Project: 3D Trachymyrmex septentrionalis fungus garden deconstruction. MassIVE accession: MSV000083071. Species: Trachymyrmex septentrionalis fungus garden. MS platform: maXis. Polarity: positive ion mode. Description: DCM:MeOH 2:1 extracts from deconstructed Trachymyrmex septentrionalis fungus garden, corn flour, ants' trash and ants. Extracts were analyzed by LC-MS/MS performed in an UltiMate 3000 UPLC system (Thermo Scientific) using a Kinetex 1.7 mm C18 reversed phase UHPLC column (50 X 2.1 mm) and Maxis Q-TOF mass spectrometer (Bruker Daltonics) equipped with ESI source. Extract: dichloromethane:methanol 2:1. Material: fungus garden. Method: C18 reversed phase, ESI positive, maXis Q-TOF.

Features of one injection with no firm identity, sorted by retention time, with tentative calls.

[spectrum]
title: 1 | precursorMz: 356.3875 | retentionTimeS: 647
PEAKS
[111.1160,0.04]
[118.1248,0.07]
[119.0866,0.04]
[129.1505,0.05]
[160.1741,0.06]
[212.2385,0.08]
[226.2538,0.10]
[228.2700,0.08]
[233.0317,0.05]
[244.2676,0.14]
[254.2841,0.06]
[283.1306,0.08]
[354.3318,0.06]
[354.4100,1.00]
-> Ion formula probably C23H50NO+. May be an in-source fragment. Some main peaks are unassigned, so the spectrum may be mixed.

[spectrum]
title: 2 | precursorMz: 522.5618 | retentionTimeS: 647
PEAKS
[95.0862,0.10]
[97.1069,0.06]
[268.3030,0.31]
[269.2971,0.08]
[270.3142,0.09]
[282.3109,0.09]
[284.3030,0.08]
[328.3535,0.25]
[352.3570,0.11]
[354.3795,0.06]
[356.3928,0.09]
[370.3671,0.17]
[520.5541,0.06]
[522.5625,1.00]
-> Ion formula probably C35H72NO+. This scan alone may not settle the call.

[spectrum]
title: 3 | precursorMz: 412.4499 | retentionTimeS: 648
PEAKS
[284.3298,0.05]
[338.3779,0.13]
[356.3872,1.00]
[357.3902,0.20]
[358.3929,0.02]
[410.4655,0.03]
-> Ion formula probably C27H58NO+. This scan alone may not settle the call.

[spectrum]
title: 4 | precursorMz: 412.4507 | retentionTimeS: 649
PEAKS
[254.2869,0.02]
[282.3173,0.03]
[300.3270,0.03]
[338.3800,0.13] C23H48N+
[339.3876,0.02]
[356.3879,1.00] C23H50NO+
[357.3924,0.20]
[358.3984,0.02]
[410.4713,0.04]
-> Ion formula probably C27H58NO+.

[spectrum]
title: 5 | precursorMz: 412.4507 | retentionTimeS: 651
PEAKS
[254.2831,0.04]
[284.3329,0.03]
[300.3280,0.02]
[338.3771,0.15] C23H48N+
[339.3831,0.05]
[356.3882,1.00] C23H50NO+
[357.3901,0.21]
[358.3954,0.03]
[410.4626,0.03]
-> Ion formula probably C27H58NO+.

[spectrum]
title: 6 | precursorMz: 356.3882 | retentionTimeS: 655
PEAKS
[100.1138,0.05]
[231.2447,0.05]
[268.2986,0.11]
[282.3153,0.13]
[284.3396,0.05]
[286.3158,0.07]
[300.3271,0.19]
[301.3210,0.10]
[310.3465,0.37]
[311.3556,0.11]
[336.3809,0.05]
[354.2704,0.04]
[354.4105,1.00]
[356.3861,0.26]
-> Precursor loses C2H6O to 310.3465, C4H8 to 300.3271. No confident formula. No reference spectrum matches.

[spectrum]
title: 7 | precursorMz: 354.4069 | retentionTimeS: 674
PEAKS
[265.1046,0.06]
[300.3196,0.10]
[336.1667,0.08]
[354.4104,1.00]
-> The ion is C24H52N+. This scan alone may not settle the call.

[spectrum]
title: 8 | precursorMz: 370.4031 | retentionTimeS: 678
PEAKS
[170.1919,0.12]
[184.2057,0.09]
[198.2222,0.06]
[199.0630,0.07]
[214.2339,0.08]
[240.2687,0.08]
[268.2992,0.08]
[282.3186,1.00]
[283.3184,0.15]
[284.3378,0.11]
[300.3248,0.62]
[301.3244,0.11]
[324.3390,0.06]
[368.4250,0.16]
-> Ion formula probably C24H52NO+. This scan alone may not settle the call. Some main peaks are unassigned, so the spectrum may be mixed.

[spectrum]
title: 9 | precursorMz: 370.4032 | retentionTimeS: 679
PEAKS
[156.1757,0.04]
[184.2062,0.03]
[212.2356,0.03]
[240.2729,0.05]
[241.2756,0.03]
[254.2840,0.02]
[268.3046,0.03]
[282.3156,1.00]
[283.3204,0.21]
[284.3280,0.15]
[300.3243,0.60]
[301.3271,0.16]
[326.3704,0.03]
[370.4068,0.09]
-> Ion formula probably C24H52NO+. This scan alone may not settle the call.

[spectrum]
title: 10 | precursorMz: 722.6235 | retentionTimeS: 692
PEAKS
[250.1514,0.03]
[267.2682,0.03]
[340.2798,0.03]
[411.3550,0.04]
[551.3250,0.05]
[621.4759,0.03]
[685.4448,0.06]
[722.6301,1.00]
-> Ion formula probably C42H85NNaO6+. Another ion of the same compound would help confirm this.

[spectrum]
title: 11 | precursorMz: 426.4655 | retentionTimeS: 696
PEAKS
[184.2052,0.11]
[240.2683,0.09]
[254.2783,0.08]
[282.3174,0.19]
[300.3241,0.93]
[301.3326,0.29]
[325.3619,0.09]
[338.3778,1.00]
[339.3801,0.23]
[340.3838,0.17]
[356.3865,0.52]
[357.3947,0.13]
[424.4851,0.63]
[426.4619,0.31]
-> Ion formula probably C28H60NO+. This scan alone may not settle the call.

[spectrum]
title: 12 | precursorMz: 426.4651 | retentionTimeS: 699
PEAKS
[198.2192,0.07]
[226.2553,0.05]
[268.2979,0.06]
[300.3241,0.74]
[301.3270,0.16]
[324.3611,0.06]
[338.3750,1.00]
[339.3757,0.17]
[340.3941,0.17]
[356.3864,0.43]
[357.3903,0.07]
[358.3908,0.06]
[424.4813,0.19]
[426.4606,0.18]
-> Ion formula probably C28H60NO+. This scan alone may not settle the call.

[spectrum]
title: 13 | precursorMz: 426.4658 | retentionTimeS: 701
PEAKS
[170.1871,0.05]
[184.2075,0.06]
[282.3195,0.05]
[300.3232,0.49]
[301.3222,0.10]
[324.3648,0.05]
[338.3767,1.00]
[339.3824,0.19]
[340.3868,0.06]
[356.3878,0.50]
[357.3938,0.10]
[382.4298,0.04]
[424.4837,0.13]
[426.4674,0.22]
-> Ion formula probably C28H60NO+. This scan alone may not settle the call.

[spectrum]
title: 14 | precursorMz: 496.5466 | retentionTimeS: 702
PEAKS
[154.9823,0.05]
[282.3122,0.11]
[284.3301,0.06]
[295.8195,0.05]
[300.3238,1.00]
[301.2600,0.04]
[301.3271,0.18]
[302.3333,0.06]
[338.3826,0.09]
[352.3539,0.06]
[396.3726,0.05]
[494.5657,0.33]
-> The ion is C33H70NO+. This scan alone may not settle the call.

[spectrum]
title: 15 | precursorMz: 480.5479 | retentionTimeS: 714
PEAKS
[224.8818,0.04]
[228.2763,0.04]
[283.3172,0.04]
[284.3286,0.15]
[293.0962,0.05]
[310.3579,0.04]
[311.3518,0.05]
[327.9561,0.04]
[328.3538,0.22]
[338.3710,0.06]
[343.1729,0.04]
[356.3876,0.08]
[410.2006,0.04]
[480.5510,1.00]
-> Ion formula probably C33H70N+. This scan alone may not settle the call.

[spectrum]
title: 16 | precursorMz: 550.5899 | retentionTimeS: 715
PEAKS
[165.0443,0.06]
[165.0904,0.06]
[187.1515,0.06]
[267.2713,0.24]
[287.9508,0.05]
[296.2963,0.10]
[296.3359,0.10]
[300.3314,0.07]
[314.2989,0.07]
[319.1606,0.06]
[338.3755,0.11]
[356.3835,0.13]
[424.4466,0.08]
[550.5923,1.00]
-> Ion formula probably C37H76NO+. This scan alone may not settle the call.

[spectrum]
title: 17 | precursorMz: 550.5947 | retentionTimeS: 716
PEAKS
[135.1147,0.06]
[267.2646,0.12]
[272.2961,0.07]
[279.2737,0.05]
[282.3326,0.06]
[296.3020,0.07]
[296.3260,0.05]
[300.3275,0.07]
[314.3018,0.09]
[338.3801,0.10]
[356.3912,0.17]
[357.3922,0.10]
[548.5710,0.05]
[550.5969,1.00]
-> Ion formula probably C37H76NO+. This scan alone may not settle the call.

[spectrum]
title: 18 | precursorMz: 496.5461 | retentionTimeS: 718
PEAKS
[145.0944,0.05]
[156.1423,0.06]
[211.1836,0.07]
[282.3112,0.07]
[283.0949,0.07]
[300.3278,1.00] C19H42NO+
[301.3323,0.29]
[302.3520,0.08]
[324.3261,0.10]
[352.3585,0.06]
[440.2468,0.06]
[453.5302,0.06]
[494.5650,0.54]
-> The ion is C33H70NO+. This scan alone may not settle the call.

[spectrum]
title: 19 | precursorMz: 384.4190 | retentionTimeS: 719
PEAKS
[142.1601,0.07] C9H20N+
[184.2110,0.09]
[254.2821,0.09]
[272.2952,0.11] C17H38NO+
[282.2799,0.06]
[282.3167,0.10] C19H40N+
[283.3208,0.06]
[310.3435,0.06]
[328.3576,0.43] C21H46NO+
[338.3781,1.00] C23H48N+
[339.3784,0.17]
[340.3952,0.07] C23H50N+
[382.4457,0.15]
[384.4206,0.15] C25H54NO+ precursor
-> The ion is C25H54NO+. This scan alone may not settle the call.

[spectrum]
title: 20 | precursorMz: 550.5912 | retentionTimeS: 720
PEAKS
[95.0882,0.04]
[207.0547,0.03]
[220.0219,0.03]
[226.2103,0.03]
[267.2681,0.13] C18H35O+
[267.9955,0.03]
[296.3341,0.07] C20H42N+
[298.3106,0.08] C19H40NO+
[314.3030,0.07]
[338.3733,0.08]
[356.3889,0.26] C23H50NO+
[452.2490,0.03]
[534.5723,0.03]
[550.5940,1.00] C37H76NO+ precursor
-> Ion formula probably C37H76NO+.
Ranked candidates for C37H75NO [M+H]+: N-octadecylnonadecanamide, CCCCCCCCCCCCCCCCCCNC(=O)CCCCCCCCCCCCCCCCCC, p=13%; other, p=87%

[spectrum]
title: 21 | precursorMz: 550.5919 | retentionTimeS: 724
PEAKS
[267.2690,0.09] C18H35O+
[268.2726,0.04]
[296.3307,0.10] C20H42N+
[297.3267,0.03]
[298.3130,0.09] C19H40NO+
[300.3337,0.05]
[314.3060,0.07]
[324.3593,0.03]
[338.3778,0.08] C23H48N+
[339.3747,0.04]
[340.3861,0.04]
[356.3895,0.24] C23H50NO+
[534.5530,0.03]
[550.5917,1.00] C37H76NO+ precursor
-> Ion formula probably C37H76NO+.

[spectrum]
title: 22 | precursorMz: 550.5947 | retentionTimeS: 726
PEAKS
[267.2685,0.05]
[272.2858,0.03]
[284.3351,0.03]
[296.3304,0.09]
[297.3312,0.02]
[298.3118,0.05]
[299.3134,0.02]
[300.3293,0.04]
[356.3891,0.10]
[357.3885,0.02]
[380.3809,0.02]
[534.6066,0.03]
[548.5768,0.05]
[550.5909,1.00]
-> Ion formula probably C37H76NO+. This scan alone may not settle the call.

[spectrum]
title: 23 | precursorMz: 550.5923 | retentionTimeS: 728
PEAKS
[97.1024,0.02] C7H13+
[242.2820,0.02]
[267.2708,0.10] C18H35O+
[284.3279,0.05]
[296.3311,0.14] C20H42N+
[298.3127,0.07] C19H40NO+
[299.3141,0.02]
[300.3210,0.02]
[312.3247,0.02]
[338.3830,0.02]
[356.3900,0.08] C23H50NO+
[534.6078,0.02]
[548.6086,0.06]
[550.5924,1.00] C37H76NO+ precursor
-> Ion formula probably C37H76NO+.

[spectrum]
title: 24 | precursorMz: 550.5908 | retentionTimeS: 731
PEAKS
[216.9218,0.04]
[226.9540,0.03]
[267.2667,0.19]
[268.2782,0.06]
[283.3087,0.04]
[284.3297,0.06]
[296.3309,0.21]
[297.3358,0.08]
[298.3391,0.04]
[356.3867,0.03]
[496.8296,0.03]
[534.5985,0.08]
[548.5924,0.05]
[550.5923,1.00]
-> Ion formula probably C37H76NO+.

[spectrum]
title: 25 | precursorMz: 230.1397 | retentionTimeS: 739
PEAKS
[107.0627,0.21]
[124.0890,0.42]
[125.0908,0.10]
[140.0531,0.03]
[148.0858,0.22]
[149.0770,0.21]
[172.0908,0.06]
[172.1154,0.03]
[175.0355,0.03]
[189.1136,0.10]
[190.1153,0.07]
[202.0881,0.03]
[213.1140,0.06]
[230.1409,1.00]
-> Ion formula probably C12H16N5+. Another ion of the same compound would help confirm this.

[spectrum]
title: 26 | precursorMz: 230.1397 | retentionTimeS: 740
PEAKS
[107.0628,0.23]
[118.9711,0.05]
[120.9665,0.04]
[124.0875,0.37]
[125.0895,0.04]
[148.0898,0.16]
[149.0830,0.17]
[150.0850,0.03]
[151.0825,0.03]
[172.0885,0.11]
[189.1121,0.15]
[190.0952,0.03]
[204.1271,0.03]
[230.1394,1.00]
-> Ion formula probably C12H16N5+. Another ion of the same compound would help confirm this.

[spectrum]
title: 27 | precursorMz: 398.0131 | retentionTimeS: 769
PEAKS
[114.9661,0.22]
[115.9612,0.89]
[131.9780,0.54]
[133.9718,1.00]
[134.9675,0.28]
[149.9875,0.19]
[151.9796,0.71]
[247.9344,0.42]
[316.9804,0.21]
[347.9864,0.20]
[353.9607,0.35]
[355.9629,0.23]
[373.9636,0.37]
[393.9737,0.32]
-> Reads as inorganic or metal-containing ion.

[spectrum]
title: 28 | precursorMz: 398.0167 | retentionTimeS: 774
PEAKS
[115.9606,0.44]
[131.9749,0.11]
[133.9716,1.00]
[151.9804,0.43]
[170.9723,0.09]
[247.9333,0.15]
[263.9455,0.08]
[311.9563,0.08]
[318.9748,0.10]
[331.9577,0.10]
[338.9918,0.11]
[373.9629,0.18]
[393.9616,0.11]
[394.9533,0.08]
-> Reads as inorganic or metal-containing ion.
